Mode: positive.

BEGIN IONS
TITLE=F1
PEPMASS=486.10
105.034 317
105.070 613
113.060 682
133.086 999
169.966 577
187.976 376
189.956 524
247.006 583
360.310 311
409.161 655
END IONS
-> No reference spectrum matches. No confident formula. Fragments with one fitting formula: 113.060 C6H9O2+, 105.070 C8H9+. It comes off at 20.8 min.

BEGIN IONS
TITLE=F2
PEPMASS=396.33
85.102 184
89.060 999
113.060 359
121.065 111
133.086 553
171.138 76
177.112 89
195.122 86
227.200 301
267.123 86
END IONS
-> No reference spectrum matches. No confident formula. Fragments with one fitting formula: 121.065 C8H9O+, 113.060 C6H9O2+, 89.060 C4H9O2+, 85.102 C6H13+. It comes off at 20.8 min.

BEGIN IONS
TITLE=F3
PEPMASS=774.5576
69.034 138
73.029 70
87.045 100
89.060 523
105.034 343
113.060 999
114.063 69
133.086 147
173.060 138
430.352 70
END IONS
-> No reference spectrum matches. No confident formula. Fragments with one fitting formula: 113.060 C6H9O2+, 89.060 C4H9O2+, 87.045 C4H7O2+, 73.029 C3H5O2+, 69.034 C4H5O+. It comes off at 20.8 min.

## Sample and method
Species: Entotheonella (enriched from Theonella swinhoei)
MS platform: Q Exactive
Project: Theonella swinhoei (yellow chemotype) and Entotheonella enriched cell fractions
